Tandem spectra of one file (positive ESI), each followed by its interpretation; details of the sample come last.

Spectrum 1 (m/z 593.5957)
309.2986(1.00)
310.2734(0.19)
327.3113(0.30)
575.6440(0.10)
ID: Ion formula C38H77N2O2+; adduct and structure open. This scan alone may not settle the call. Much of the strong signal is not assigned to this ion. Eluted at 3753 s.

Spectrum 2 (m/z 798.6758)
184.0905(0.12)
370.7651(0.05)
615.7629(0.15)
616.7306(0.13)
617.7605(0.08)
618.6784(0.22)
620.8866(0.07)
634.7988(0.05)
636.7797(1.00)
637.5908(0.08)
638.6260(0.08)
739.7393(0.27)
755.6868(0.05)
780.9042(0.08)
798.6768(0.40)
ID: Ion formula probably C47H92NO8+. This scan alone may not settle the call. Much of the strong signal is not assigned to this ion. Eluted at 3755 s.

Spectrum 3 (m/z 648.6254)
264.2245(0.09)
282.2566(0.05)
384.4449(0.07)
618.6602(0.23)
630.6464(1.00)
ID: Ion formula C42H82NO3+; adduct and structure open. This scan alone may not settle the call. Much of the strong signal is not assigned to this ion. Eluted at 3757 s.

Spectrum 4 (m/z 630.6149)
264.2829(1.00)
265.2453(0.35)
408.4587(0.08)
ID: Ion formula probably C42H80NO2+. This scan alone may not settle the call. Eluted at 3768 s.

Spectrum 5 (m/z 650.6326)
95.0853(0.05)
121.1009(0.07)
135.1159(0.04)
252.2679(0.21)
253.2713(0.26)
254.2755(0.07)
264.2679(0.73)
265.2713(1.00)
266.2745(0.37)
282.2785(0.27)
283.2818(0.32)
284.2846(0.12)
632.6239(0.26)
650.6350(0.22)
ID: Ion formula probably C42H82NO3+. What was isolated is the M+2 isotope of that ion. Eluted at 3771 s.

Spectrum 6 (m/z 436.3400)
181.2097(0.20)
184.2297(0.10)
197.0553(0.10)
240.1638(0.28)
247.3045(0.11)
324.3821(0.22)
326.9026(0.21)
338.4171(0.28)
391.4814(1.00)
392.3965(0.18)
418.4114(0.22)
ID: Ion formula probably C26H46NO4+. This scan alone may not settle the call. Eluted at 3785 s.

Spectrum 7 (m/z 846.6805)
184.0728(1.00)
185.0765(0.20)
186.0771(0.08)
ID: A weak lead: PC 40:1, C48H94NO8P, [M+H]+. What was isolated is the M+2 isotope of that ion. Confidence 0.60. Eluted at 3785 s.

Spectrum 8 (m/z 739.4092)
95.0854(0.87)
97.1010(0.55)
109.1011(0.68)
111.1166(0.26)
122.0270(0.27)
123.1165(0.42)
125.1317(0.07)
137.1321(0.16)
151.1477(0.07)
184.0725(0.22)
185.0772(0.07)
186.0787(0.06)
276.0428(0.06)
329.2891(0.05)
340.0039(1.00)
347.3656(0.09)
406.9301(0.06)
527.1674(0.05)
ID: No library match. No formula scored well. Small ions: 151.1477 C11H19+, 137.1321 C10H17+, 125.1317 C9H17+, 123.1165 C9H15+, 111.1166 C8H15+, 109.1011 C8H13+, 97.1010 C7H13+, 95.0854 C7H11+. Eluted at 3792 s.

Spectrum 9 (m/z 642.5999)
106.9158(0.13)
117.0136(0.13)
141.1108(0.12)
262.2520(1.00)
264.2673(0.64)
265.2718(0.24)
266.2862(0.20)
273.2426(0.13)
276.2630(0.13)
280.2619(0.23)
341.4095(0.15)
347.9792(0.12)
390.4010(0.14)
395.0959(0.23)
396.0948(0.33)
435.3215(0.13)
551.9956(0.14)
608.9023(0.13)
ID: Ion formula probably C39H80NO5+. This scan alone may not settle the call. Eluted at 3796 s.

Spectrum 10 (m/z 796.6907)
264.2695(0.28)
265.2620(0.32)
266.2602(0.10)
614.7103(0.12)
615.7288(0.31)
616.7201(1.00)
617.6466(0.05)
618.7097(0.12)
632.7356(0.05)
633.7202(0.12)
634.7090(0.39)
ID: Ion formula probably C48H92NO7+. What was isolated is the M+2 isotope of that ion. Eluted at 3797 s.

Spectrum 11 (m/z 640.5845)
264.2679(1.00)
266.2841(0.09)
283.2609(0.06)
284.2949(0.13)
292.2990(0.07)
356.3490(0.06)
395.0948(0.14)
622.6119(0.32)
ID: Ion formula probably C39H78NO5+. This scan alone may not settle the call. Confidence 0.88. Eluted at 3799 s.
Peaks:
292.2990 C20H38N+
284.2949 C18H38NO+
266.2841 C18H36N+
264.2679 C18H34N+

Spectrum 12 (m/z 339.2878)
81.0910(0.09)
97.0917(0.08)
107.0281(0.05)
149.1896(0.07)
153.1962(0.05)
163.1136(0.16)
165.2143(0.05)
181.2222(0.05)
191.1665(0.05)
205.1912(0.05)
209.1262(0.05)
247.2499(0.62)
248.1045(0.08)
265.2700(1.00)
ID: Ion formula C21H39O3+; adduct and structure open. This scan alone may not settle the call. Eluted at 3814 s.

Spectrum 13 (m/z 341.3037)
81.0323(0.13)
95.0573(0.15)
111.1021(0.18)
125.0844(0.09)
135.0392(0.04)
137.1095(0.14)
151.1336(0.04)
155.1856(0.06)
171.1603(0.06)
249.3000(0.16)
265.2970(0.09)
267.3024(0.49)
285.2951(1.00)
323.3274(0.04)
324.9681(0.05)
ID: Ion formula C21H41O3+; adduct and structure open. This scan alone may not settle the call. Eluted at 3816 s.

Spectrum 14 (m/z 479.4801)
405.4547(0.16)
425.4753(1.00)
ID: Ion formula probably C32H63O2+. This scan alone may not settle the call. Eluted at 3822 s.

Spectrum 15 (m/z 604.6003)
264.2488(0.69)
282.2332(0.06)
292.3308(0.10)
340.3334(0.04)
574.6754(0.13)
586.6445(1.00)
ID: Ion formula C40H78NO2+; adduct and structure open. This scan alone may not settle the call. Much of the strong signal is not assigned to this ion. Eluted at 3823 s.

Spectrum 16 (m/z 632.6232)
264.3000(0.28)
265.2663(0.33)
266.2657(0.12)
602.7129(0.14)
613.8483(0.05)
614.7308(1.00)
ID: Ion formula probably C42H80NO2+. What was isolated is the M+2 isotope of that ion. Eluted at 3828 s.

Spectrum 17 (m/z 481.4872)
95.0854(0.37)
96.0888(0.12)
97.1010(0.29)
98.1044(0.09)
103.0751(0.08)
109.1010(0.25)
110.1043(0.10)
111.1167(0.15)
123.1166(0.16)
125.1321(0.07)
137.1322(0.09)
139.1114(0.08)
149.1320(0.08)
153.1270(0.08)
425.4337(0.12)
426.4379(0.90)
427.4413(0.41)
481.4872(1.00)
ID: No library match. No formula scored well. Small ions: 153.1270 C10H17O+, 149.1320 C11H17+, 139.1114 C9H15O+, 137.1322 C10H17+, 125.1321 C9H17+, 123.1166 C9H15+, 111.1167 C8H15+, 109.1010 C8H13+, 103.0751 C5H11O2+, 97.1010 C7H13+, 95.0854 C7H11+. Eluted at 3829 s.

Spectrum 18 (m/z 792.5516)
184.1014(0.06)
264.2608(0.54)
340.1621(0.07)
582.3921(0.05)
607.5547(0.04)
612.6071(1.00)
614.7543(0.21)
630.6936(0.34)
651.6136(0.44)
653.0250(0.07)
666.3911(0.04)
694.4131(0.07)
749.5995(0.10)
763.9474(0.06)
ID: Ion formula C45H79NO8P+; adduct and structure open. This scan alone may not settle the call. Eluted at 3840 s.

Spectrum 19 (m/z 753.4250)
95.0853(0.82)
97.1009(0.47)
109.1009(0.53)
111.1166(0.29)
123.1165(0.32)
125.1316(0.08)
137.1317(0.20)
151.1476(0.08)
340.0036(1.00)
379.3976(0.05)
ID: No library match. No formula scored well. Small ions: 151.1476 C11H19+, 137.1317 C10H17+, 125.1316 C9H17+, 123.1165 C9H15+, 111.1166 C8H15+, 109.1009 C8H13+, 97.1009 C7H13+, 95.0853 C7H11+. Eluted at 3845 s.

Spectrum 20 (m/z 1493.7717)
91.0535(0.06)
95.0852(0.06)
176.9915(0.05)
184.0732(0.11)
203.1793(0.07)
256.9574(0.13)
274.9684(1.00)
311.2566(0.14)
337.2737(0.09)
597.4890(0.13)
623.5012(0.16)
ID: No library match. No formula scored well. Small ions: 95.0852 C7H11+, 91.0535 C7H7+. Eluted at 3855 s.

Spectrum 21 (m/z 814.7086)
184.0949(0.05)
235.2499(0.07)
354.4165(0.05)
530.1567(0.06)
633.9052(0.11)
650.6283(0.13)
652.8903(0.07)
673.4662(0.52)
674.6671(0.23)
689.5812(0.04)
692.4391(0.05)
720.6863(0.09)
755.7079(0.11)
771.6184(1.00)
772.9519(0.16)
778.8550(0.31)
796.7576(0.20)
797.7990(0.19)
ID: Ion formula probably C48H96NO8+. This scan alone may not settle the call. Eluted at 3856 s.

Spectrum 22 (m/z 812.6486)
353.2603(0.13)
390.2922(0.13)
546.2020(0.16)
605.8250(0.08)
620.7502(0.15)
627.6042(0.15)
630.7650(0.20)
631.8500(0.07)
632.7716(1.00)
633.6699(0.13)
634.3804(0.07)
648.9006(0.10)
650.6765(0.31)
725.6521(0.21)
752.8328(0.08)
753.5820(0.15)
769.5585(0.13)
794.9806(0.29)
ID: Ion formula C47H91NO7P+; adduct and structure open. This scan alone may not settle the call. Eluted at 3869 s.

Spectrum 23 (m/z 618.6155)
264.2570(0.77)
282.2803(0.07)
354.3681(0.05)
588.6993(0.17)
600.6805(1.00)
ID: Ion formula C41H80NO2+; adduct and structure open. This scan alone may not settle the call. Much of the strong signal is not assigned to this ion. Eluted at 3883 s.

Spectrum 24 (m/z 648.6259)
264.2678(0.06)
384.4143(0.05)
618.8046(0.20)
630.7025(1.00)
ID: Ion formula probably C42H82NO3+. Much of the strong signal is not assigned to this ion. Eluted at 3886 s.

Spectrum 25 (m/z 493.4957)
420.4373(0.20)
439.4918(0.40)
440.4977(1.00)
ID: Ion formula probably C33H65O2+. Another ion of the same compound would help confirm this. Eluted at 3894 s.

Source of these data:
Sample origin: Mus musculus
Acquired on: LTQ Orbitrap Velos
Preparation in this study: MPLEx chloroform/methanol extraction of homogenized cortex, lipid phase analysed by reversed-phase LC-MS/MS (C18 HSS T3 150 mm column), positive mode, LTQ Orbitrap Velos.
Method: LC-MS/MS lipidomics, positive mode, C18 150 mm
Material: brain cortex
Strain: C57BL/6J
Treatment: mock (PBS)
Extract: MPLEx chloroform/methanol, lipid phase
Time: 2 days
Dataset: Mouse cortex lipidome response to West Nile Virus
Tags: omics, lipidomics, WNV
Accession: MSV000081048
